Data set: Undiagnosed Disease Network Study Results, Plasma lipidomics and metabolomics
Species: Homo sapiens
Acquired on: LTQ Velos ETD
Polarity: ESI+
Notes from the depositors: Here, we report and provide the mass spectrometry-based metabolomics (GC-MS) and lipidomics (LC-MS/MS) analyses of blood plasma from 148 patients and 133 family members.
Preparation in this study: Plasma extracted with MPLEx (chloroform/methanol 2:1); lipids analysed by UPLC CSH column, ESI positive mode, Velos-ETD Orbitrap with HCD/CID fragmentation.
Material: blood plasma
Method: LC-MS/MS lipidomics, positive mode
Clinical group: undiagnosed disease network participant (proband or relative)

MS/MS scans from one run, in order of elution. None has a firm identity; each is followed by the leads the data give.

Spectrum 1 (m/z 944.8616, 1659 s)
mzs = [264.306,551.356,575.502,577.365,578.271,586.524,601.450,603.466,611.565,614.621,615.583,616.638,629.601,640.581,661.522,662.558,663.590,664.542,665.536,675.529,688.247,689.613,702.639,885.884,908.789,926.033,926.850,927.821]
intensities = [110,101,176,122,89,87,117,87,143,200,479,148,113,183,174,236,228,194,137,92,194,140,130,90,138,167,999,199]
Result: Composition C60H114NO6+; not identified further.

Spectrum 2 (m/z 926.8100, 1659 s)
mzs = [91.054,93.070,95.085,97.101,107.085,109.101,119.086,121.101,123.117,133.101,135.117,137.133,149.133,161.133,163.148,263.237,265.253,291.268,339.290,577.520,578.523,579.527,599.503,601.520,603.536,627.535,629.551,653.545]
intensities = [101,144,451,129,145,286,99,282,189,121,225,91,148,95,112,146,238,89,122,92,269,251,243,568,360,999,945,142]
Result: Tentative composition C59H108NO6+.
Assigned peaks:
91.054: C7H7+
93.070: C7H9+
95.085: C7H11+
97.101: C7H13+
107.085: C8H11+
109.101: C8H13+
119.086: C9H11+
121.101: C9H13+
123.117: C9H15+
133.101: C10H13+
135.117: C10H15+
137.133: C10H17+
149.133: C11H17+
161.133: C12H17+
163.148: C12H19+
263.237: C18H31O+
265.253: C18H33O+
291.268: C20H35O+
339.290: C21H39O3+
577.520: C37H69O4+
599.503: C39H67O4+
601.520: C39H69O4+
603.536: C39H71O4+
627.535: C41H71O4+
629.551: C41H73O4+

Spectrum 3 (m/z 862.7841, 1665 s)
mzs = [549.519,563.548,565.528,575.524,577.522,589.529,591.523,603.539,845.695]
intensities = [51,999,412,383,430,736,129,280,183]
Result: Composition C54H104NO6+; not identified further.

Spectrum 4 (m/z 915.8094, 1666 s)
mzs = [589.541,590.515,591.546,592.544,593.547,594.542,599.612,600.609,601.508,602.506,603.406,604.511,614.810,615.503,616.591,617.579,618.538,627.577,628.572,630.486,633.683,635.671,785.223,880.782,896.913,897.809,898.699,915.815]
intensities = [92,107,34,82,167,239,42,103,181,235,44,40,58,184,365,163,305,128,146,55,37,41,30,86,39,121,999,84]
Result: Tentative composition C57H107N2O6+. Another ion of the same compound would help confirm this.

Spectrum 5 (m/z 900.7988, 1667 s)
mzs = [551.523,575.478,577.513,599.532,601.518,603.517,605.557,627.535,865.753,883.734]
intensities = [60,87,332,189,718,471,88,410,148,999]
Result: Composition C57H106NO6+; not identified further.

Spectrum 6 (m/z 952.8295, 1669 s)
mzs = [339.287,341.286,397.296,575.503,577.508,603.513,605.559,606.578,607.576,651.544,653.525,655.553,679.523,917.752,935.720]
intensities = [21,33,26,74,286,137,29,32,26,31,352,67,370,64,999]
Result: Tentative composition C61H110NO6+. This scan alone may not settle the call. Much of the strong signal is not assigned to this ion.

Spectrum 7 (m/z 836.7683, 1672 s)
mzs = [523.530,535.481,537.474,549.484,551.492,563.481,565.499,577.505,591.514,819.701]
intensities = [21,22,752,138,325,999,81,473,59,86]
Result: Composition C52H102NO6+; not identified further. This scan alone may not settle the call.
Assigned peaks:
577.505: C36H67NO4+•

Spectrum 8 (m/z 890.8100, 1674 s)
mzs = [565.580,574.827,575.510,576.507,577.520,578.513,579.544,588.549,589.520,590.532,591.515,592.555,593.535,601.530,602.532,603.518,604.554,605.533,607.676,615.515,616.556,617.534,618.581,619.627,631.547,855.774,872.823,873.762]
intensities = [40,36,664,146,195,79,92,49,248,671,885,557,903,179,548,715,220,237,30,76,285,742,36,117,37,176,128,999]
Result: Tentative composition C56H106NO6+. The selected precursor is its M+2 isotope peak.

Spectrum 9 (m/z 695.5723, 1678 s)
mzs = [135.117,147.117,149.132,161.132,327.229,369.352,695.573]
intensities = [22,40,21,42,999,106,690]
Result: Probably CE 20:4, C47H76O2, as [M+Na]+.
Assigned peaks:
161.132: C12H17+
327.229: C20H32NaO2+
369.352: C27H45+
695.573: C47H76NaO2+ precursor

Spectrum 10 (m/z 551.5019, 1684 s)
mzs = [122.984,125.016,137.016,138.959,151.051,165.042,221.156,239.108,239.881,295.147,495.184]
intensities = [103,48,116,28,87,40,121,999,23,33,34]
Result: Composition C35H67O4+; not identified further. This scan alone may not settle the call.

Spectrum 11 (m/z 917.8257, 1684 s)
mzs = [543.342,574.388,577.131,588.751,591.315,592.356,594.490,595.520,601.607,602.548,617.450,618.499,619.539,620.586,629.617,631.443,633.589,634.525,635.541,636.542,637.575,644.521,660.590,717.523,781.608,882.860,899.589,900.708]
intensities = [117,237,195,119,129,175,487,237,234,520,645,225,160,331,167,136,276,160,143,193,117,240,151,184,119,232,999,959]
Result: Tentative composition C57H109N2O6+. This scan alone may not settle the call. Much of the strong signal is not assigned to this ion.

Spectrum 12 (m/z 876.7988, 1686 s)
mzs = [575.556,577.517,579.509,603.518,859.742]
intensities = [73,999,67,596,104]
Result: Tentative composition C55H106NO6+.
Assigned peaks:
577.517: C37H69O4+

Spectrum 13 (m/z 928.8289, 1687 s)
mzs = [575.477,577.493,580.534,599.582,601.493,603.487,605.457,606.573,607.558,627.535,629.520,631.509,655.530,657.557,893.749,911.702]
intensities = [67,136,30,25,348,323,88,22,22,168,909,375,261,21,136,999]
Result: Tentative composition C59H110NO6+. This scan alone may not settle the call. Much of the strong signal is not assigned to this ion.

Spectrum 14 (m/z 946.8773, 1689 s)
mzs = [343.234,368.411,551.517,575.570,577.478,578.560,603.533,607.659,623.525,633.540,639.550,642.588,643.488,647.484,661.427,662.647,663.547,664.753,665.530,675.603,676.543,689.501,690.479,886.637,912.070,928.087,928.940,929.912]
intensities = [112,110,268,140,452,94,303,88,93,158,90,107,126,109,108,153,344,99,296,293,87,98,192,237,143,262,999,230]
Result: Tentative composition C60H116NO6+.

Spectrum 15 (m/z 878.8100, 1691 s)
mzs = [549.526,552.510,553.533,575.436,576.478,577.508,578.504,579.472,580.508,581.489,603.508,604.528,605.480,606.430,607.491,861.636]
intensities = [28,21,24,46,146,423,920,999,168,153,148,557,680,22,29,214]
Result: Tentative composition C55H106NO6+. The selected precursor is its M+2 isotope peak.

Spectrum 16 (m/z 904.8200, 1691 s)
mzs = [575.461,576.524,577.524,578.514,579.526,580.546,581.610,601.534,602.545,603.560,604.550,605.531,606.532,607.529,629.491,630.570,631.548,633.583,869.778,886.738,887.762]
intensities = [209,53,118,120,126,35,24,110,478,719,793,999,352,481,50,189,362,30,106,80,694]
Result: Tentative composition C57H108NO6+. The selected precursor is its M+2 isotope peak.

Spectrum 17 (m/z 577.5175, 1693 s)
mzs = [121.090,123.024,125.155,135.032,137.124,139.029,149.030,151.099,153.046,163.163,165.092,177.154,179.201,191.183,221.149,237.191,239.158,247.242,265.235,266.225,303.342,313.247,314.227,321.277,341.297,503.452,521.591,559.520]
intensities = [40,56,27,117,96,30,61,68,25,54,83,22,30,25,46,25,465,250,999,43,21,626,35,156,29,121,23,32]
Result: Composition C37H69O4+; not identified further. This scan alone may not settle the call. Much of the strong signal is not assigned to this ion.

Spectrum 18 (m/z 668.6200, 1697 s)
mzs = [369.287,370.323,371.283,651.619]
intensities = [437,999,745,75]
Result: Tentative composition C41H82NO5+. This scan alone may not settle the call.

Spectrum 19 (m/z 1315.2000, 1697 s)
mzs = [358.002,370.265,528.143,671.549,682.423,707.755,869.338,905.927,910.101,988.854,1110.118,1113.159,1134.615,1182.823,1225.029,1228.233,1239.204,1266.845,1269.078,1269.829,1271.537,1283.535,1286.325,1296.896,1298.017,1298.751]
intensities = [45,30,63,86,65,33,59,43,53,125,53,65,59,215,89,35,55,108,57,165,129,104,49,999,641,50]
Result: Composition C90H156NO4+; not identified further. Another ion of the same compound would help confirm this. Much of the strong signal is not assigned to this ion.
